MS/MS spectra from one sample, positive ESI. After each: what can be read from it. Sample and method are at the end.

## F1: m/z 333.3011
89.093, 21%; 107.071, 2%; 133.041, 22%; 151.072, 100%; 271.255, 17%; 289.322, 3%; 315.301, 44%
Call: Composition C19H41O4+; not identified further. This scan alone may not settle the call. Some main peaks are unassigned, so the spectrum may be mixed. Retention time: 8.8 min.

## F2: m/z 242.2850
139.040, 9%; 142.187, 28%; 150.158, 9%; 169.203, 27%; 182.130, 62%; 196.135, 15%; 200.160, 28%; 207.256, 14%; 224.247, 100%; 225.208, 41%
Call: Best ion formula, uncertain: C16H36N+. Some main peaks are unassigned, so the spectrum may be mixed. Retention time: 8.9 min.

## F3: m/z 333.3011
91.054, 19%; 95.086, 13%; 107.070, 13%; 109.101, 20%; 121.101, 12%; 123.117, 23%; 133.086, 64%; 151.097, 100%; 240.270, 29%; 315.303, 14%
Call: Likely formula C19H40O4 ([M+H]+, ion C19H41O4+). Confidence 0.75. Retention time: 8.9 min.
Peak formulas, by exact mass: 151.097 C6H15O4+; 123.117 C9H15+; 121.101 C9H13+; 109.101 C8H13+; 107.070 C4H11O3+; 95.086 C7H11+; 91.054 C7H7+
Ranked candidates for C19H40O4 [M+H]+: 2-[2-(2-tridecoxyethoxy)ethoxy]ethanol, CCCCCCCCCCCCCOCCOCCOCCO, p=0.48; 2-[2-(2-tridecan-5-yloxyethoxy)ethoxy]ethanol, CCCCCCCCC(CCCC)OCCOCCOCCO, p=0.03; something else, p=0.49

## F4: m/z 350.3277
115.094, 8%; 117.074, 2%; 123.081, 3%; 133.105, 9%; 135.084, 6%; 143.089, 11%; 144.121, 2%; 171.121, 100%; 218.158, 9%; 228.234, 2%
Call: Best ion formula, uncertain: C19H44NO4+. This ion alone may not settle the call. Some main peaks are unassigned, so the spectrum may be mixed. Retention time: 9.0 min.

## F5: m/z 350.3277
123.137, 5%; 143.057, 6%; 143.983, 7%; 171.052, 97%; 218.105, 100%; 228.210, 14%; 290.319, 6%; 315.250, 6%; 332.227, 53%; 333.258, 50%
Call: Best ion formula, uncertain: C19H44NO4+. This ion alone may not settle the call. Some main peaks are unassigned, so the spectrum may be mixed. Retention time: 9.0 min.

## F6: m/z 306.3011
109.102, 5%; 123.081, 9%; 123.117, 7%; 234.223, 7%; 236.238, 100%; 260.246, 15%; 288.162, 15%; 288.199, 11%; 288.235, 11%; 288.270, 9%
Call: No confident match or formula. Retention time: 9.1 min.

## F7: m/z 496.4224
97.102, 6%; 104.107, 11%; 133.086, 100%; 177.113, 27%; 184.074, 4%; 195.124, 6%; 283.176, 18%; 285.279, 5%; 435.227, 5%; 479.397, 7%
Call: Tentatively 3,6,9,12,15,18-Hexaoxadotriacontan-1-ol, CCCCCCCCCCCCCCOCCOCCOCCOCCOCCOCCO or a related isomer (C26H54O7, [M+NH4]+). Likely class: Organooxygen compounds. Confidence 0.50. Retention time: 9.2 min.
Peak formulas, by exact mass: 479.397 C26H55O7+ loss of NH3; 283.176 C12H27O7+; 195.124 C8H19O5+; 97.102 C7H13+
Ranked candidates for C26H54O7 [M+NH4]+: 3,6,9,12,15,18-Hexaoxadotriacontan-1-ol, CCCCCCCCCCCCCCOCCOCCOCCOCCOCCOCCO, p=0.41; CCCCCCCCCCCCC(C)OCCOCCOCCOCCOCCOCCO (in silico), p=0.07; something else, p=0.52

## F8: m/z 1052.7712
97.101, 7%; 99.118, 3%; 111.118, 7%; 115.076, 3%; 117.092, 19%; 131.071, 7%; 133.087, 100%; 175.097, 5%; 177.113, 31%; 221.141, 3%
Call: Likely formula C52H106O19 ([M+NH4]+, ion C52H110NO19+). Confidence 0.79. Retention time: 9.2 min.
Peak formulas, by exact mass: 177.113 C8H17O4+; 175.097 C8H15O4+; 133.087 C6H13O3+; 131.071 C6H11O3+; 117.092 C6H13O2+; 111.118 C8H15+; 97.101 C7H13+
Ranked candidates for C52H106O19 [M+NH4]+: CCCCCCCCCCCCCCCCOCCOCCOCCOCCOCCOCCOCCOCCOCCOCCOCCOCCOCCOCCOCCOCCOCCOCCO, p=0.45; something else, p=0.55

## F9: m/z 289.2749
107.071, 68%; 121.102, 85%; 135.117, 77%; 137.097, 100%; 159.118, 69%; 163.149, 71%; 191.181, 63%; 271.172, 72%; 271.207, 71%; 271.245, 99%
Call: Best ion formula, uncertain: C17H37O3+. This scan alone may not settle the call. Retention time: 9.2 min.

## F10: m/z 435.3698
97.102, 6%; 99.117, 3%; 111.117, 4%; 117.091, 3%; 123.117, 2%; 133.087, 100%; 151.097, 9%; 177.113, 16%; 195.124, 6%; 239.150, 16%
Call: Tentatively CCCCCCCCCCCCCCOCCOCCOCCOCCOCCO or a related isomer (C24H50O6, [M+H]+). Likely class: Organooxygen compounds. Confidence 0.54. Retention time: 9.3 min.
Peak formulas, by exact mass: 239.150 C10H23O6+; 195.124 C8H19O5+; 151.097 C6H15O4+; 111.117 C8H15+; 97.102 C7H13+
Ranked candidates for C24H50O6 [M+H]+: CCCCCCCCCCCCCCOCCOCCOCCOCCOCCO, p=0.54; something else, p=0.46

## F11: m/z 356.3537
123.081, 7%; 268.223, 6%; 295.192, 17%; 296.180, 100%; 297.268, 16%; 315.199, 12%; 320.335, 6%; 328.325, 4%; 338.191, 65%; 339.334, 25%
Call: Best ion formula, uncertain: C22H46NO2+. Some main peaks are unassigned, so the spectrum may be mixed. Retention time: 9.3 min.

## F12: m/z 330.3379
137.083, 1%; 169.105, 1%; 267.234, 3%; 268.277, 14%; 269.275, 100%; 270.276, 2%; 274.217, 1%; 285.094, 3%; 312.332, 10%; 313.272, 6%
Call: Composition C20H44NO2+; not identified further. This scan alone may not settle the call. Some main peaks are unassigned, so the spectrum may be mixed. Retention time: 9.3 min.

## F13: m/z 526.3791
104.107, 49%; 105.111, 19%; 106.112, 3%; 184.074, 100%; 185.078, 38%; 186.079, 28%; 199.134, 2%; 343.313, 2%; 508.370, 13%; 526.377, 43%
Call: Composition C26H55NO7P+; not identified further. Likely class: Glycerophospholipids. What was isolated is the M+2 isotope of that ion. Confidence 0.98. Retention time: 9.3 min.

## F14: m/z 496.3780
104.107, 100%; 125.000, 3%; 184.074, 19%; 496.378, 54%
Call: Likely the lipid LPC O-17:0 (C25H54NO6P, [M+H]+). Confidence 0.80. Retention time: 9.3 min.
Peak formulas, by exact mass: 496.378 precursor; 184.074 C5H15NO4P+; 104.107 C5H14NO+

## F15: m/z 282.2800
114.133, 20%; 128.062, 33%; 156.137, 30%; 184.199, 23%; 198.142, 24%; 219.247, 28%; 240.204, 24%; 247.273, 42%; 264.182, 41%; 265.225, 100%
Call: Best ion formula, uncertain: C18H36NO+. Some main peaks are unassigned, so the spectrum may be mixed. Retention time: 9.4 min.

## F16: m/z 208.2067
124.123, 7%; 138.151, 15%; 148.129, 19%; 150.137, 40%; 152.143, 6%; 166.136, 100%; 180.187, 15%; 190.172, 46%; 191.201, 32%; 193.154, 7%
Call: Best ion formula, uncertain: C14H26N+. Some main peaks are unassigned, so the spectrum may be mixed. Retention time: 9.4 min.

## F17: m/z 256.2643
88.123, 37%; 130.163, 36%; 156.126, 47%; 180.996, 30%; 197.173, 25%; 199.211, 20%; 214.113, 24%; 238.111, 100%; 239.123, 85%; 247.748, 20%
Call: Best ion formula, uncertain: C16H34NO+. Some main peaks are unassigned, so the spectrum may be mixed. Retention time: 9.5 min.

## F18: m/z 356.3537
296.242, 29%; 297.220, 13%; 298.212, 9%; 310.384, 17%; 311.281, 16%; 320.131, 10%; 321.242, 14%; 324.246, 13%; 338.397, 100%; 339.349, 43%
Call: Best ion formula, uncertain: C22H46NO2+. Retention time: 9.5 min.

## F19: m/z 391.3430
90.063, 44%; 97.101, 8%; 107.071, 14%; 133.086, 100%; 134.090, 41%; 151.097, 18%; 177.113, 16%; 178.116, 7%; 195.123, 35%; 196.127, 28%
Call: Tentatively 2-[2-[2-(2-tetradecoxyethoxy)ethoxy]ethoxy]ethanol, CCCCCCCCCCCCCCOCCOCCOCCOCCO or a related isomer (C22H46O5, [M+H]+). Likely class: Organooxygen compounds. Confidence 0.53. Retention time: 9.5 min.
Peak formulas, by exact mass: 195.123 C8H19O5+; 151.097 C6H15O4+; 107.071 C4H11O3+; 97.101 C7H13+
Ranked candidates for C22H46O5 [M+H]+: 2-[2-[2-(2-tetradecoxyethoxy)ethoxy]ethoxy]ethanol, CCCCCCCCCCCCCCOCCOCCOCCOCCO, p=0.53; something else, p=0.47

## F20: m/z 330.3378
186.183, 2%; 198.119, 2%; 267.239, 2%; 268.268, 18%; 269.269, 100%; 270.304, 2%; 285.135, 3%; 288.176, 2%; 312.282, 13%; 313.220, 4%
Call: Best ion formula, uncertain: C20H44NO2+. This scan alone may not settle the call. Some main peaks are unassigned, so the spectrum may be mixed. Retention time: 9.5 min.

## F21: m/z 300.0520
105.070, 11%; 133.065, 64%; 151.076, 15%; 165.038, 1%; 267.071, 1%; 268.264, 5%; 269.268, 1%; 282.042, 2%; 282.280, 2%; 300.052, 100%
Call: Formula candidates: C10H15NNaO6S+ (score 0.21, explains 79%). Fragments with one fitting formula: 105.070 C8H9+. Retention time: 9.6 min.

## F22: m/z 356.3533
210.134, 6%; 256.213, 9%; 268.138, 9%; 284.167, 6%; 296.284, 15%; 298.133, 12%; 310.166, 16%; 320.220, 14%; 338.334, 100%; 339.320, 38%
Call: Best ion formula, uncertain: C22H46NO2+. Retention time: 9.6 min.

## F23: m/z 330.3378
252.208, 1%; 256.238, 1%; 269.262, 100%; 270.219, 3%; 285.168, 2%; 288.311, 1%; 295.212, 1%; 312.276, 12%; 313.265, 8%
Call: Best ion formula, uncertain: C20H44NO2+. Some main peaks are unassigned, so the spectrum may be mixed. Retention time: 9.6 min.

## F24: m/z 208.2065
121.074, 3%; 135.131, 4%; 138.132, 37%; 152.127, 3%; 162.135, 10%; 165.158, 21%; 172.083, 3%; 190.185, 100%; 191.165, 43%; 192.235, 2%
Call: Best ion formula, uncertain: C14H26N+. This scan alone may not settle the call. Some main peaks are unassigned, so the spectrum may be mixed. Retention time: 9.7 min.

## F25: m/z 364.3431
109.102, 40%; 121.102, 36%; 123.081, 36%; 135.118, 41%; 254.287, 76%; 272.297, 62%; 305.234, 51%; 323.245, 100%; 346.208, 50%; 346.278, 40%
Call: Best ion formula, uncertain: C20H46NO4+. This ion alone may not settle the call. Retention time: 9.8 min.

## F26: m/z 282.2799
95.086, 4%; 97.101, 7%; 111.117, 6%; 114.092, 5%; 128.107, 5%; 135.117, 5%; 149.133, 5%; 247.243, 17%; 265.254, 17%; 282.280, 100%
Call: Tentatively the lipid FA 18:1 amide (C18H35NO, [M+H]+). Confidence 0.61. Retention time: 9.8 min.
Peak formulas, by exact mass: 282.280 precursor; 265.254 C18H33O+ loss of NH3; 247.243 C18H31+ loss of H2O + NH3; 149.133 C11H17+; 135.117 C10H15+; 128.107 C7H14NO+; 114.092 C6H12NO+; 111.117 C8H15+; 97.101 C7H13+; 95.086 C7H11+

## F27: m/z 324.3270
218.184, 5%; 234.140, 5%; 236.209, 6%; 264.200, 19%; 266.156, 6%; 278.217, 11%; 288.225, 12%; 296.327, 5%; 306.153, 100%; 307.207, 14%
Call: Best ion formula, uncertain: C21H42NO+. This scan alone may not settle the call. Some main peaks are unassigned, so the spectrum may be mixed. Retention time: 9.9 min.

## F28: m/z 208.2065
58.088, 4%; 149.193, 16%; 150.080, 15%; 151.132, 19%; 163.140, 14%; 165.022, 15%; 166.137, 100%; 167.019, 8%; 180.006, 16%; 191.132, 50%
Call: Best ion formula, uncertain: C14H26N+. Some main peaks are unassigned, so the spectrum may be mixed. Retention time: 9.9 min.

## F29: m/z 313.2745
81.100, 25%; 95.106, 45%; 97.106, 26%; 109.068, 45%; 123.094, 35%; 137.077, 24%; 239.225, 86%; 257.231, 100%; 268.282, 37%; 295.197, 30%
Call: Best ion formula, uncertain: C19H37O3+. This scan alone may not settle the call. Some main peaks are unassigned, so the spectrum may be mixed. Retention time: 9.9 min.

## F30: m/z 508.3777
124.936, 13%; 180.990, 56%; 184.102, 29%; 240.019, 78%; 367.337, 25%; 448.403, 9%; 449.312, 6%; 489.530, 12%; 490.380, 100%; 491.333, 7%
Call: Best ion formula, uncertain: C26H55NO6P+. Retention time: 9.9 min.

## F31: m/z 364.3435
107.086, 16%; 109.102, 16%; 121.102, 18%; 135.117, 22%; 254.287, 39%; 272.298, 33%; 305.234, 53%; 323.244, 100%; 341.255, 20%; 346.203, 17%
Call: Best ion formula, uncertain: C20H46NO4+. The call may need more than this one scan. Retention time: 9.9 min.

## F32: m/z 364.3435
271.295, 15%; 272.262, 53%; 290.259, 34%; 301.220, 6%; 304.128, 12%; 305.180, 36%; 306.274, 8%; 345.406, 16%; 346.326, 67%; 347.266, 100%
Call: Best ion formula, uncertain: C20H46NO4+. This ion alone may not settle the call. Some main peaks are unassigned, so the spectrum may be mixed. Retention time: 9.9 min.

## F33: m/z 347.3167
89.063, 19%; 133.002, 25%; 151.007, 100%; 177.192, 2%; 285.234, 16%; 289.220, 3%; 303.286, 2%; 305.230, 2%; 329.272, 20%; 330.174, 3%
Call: Composition C20H43O4+; not identified further. This scan alone may not settle the call. Some main peaks are unassigned, so the spectrum may be mixed. Retention time: 9.9 min.

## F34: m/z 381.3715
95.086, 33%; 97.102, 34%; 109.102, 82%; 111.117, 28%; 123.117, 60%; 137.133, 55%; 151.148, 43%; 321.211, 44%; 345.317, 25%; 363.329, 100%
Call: Fragments with one fitting formula: 151.148 C11H19+, 137.133 C10H17+, 123.117 C9H15+, 111.117 C8H15+, 109.102 C8H13+, 97.102 C7H13+, 95.086 C7H11+. Retention time: 10.0 min.

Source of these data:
Species: Homo sapiens
Acquired on: LTQ Orbitrap Velos
Time: 24 h
Strain: HEK293T-ACE2
Material: cells
Treatment: mock infection
Title: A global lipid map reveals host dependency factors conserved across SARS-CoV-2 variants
